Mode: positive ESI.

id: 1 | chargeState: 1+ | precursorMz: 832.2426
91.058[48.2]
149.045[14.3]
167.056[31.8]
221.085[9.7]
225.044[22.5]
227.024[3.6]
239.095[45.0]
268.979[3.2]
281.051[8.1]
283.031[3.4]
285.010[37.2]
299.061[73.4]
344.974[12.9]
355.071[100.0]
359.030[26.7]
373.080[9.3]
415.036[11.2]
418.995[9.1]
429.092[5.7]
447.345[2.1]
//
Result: Likely siloxane background ion. Estimated probability 0.95. Observed at 699 s.

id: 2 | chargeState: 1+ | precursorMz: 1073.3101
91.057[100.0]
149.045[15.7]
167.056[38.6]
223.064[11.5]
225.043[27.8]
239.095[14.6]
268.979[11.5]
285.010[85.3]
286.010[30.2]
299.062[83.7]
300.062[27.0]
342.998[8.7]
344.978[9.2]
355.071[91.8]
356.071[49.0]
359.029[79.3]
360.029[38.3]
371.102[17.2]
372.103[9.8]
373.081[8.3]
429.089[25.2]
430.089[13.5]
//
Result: Likely siloxane background ion. Estimated probability 0.95. Observed at 689 s.

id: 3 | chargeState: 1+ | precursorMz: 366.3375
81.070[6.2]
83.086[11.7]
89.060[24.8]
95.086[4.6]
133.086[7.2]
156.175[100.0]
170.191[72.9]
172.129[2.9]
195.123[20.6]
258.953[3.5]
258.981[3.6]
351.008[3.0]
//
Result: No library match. No confident formula. Small ions: 170.191 C11H24N+, 156.175 C10H22N+, 133.086 C6H13O3+, 89.060 C4H9O2+, 83.086 C6H11+, 81.070 C6H9+. Commonly read as 89.060 (polyethylene glycol unit), though other structures fit. Observed at 696 s.

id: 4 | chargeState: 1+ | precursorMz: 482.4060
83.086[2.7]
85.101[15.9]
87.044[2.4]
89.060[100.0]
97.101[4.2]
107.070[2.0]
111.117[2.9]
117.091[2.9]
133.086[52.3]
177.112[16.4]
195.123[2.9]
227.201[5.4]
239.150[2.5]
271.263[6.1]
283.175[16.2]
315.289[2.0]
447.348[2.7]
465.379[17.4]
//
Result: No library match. No confident formula. Small ions: 133.086 C6H13O3+, 89.060 C4H9O2+, 85.101 C6H13+. Commonly read as 133.086 (polyethylene glycol unit), 89.060 (polyethylene glycol unit), though other structures fit. Observed at 666 s.

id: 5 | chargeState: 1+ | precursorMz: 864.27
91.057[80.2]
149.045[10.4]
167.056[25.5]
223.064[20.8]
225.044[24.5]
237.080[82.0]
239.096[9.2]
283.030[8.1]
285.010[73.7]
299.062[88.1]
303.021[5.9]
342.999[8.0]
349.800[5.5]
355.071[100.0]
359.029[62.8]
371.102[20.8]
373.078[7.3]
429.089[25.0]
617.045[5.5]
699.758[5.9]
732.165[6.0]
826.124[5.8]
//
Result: Likely siloxane background ion. Estimated probability 0.95. Observed at 690 s.

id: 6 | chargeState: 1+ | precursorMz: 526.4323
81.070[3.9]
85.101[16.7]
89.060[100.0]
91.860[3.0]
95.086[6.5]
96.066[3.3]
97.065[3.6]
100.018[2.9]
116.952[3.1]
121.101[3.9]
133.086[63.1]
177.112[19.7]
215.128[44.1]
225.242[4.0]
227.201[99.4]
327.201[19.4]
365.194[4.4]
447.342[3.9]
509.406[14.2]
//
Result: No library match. No confident formula. Small ions: 133.086 C6H13O3+, 95.086 C7H11+, 89.060 C4H9O2+, 85.101 C6H13+. Commonly read as 133.086 (polyethylene glycol unit), 89.060 (polyethylene glycol unit), though other structures fit. Observed at 666 s.

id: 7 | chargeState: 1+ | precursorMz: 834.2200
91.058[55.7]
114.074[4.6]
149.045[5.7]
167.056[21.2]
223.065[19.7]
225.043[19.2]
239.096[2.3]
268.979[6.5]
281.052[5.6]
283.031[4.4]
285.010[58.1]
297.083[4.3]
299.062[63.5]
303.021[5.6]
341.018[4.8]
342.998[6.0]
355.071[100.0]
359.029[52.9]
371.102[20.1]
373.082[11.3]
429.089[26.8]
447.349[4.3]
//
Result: Likely siloxane background ion. Estimated probability 0.95. Observed at 674 s.

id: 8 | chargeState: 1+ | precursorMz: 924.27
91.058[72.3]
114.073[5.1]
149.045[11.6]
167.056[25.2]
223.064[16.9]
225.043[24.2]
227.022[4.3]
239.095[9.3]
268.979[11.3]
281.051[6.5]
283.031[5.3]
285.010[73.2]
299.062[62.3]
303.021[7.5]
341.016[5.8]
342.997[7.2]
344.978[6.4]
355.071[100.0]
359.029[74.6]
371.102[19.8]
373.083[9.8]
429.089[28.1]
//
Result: Likely siloxane background ion. Estimated probability 0.95. Observed at 676 s.

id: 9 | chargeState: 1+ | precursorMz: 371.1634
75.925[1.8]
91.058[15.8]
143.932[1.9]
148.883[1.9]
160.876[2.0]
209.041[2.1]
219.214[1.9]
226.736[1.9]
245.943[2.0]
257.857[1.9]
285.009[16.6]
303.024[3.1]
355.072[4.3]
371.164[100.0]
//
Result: Likely siloxane background ion. Estimated probability 0.95. Observed at 698 s.

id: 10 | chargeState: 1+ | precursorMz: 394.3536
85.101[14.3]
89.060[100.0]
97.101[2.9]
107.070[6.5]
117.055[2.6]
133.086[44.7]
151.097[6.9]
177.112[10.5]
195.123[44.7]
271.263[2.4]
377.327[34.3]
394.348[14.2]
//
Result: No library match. No confident formula. Small ions: 151.097 C6H15O4+, 133.086 C6H13O3+, 107.070 C4H11O3+, 89.060 C4H9O2+, 85.101 C6H13+. Commonly read as 133.086 (polyethylene glycol unit), 89.060 (polyethylene glycol unit), though other structures fit. Observed at 668 s.

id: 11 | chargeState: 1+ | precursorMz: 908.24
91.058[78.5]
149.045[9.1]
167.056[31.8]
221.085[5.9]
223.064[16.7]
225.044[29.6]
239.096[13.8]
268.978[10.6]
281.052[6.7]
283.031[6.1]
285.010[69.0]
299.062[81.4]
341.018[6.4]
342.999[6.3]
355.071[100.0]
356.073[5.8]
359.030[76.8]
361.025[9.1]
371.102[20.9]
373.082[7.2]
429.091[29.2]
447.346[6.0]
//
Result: Likely siloxane background ion. Estimated probability 0.95. Observed at 716 s.

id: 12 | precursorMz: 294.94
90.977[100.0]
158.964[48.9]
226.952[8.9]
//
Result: Likely inorganic or metal-containing ion. Estimated probability 0.80. Observed at 713 s.

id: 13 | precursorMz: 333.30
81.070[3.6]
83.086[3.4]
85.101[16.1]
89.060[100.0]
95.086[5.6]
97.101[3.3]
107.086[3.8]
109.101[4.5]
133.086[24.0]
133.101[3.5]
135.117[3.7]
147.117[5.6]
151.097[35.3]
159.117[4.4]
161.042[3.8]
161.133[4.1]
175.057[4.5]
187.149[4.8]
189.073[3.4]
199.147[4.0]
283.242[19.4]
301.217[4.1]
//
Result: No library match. No confident formula. Small ions: 151.097 C6H15O4+, 133.086 C6H13O3+, 95.086 C7H11+, 89.060 C4H9O2+, 85.101 C6H13+. Commonly read as 133.086 (polyethylene glycol unit), 89.060 (polyethylene glycol unit), though other structures fit. Observed at 669 s.

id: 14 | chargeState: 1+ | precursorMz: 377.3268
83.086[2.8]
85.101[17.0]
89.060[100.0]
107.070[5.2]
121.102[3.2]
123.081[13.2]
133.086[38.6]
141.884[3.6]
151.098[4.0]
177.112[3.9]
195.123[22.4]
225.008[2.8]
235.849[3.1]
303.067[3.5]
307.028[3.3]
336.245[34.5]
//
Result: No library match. No confident formula. Small ions: 133.086 C6H13O3+, 123.081 C8H11O+, 107.070 C4H11O3+, 89.060 C4H9O2+, 85.101 C6H13+. Commonly read as 133.086 (polyethylene glycol unit), 89.060 (polyethylene glycol unit), though other structures fit. Observed at 668 s.

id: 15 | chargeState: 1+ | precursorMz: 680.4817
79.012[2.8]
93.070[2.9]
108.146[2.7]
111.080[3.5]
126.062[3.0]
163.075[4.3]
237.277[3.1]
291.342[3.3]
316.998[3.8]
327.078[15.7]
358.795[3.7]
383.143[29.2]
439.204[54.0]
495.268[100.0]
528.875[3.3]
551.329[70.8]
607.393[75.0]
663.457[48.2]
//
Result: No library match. No confident formula. Observed at 671 s.

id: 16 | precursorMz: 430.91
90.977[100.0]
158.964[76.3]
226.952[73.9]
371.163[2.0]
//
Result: Likely inorganic or metal-containing ion. Estimated probability 0.80. Observed at 708 s.

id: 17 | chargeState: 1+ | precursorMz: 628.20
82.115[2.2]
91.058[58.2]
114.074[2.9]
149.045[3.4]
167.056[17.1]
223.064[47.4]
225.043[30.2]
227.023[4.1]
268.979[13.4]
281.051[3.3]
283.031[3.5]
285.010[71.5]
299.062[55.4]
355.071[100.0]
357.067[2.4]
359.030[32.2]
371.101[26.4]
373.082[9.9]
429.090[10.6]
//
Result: Likely siloxane background ion. Estimated probability 0.95. Observed at 695 s.

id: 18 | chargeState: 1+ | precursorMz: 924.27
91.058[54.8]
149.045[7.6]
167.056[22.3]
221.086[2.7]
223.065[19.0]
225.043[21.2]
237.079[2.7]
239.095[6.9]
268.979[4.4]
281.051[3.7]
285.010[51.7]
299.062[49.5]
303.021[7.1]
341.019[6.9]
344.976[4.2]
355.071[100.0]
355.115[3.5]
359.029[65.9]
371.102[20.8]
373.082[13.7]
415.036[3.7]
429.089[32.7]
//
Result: Likely siloxane background ion. Estimated probability 0.95. Observed at 688 s.

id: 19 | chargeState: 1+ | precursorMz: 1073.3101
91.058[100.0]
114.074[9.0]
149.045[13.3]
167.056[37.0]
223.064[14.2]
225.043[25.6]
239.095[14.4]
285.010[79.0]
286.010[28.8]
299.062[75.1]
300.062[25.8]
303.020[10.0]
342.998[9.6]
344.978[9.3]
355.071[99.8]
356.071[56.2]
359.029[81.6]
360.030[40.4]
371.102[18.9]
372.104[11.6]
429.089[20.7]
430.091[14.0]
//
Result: Likely siloxane background ion. Estimated probability 0.95. Observed at 695 s.

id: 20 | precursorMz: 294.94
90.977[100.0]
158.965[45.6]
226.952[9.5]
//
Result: Likely inorganic or metal-containing ion. Estimated probability 0.80. Observed at 718 s.

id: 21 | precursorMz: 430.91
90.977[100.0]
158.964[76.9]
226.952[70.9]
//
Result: Likely inorganic or metal-containing ion. Estimated probability 0.80. Observed at 714 s.

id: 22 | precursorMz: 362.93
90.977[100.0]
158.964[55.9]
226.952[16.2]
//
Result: Likely salt cluster ion: C2H9O10SNa6+. Estimated probability 0.97. Observed at 715 s.

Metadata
Source given for the study: environmental samples
MS platform: Q Exactive
Material: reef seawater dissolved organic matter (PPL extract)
Extract: solid-phase extraction (PPL)
Setting: coral reef, Moorea
Project: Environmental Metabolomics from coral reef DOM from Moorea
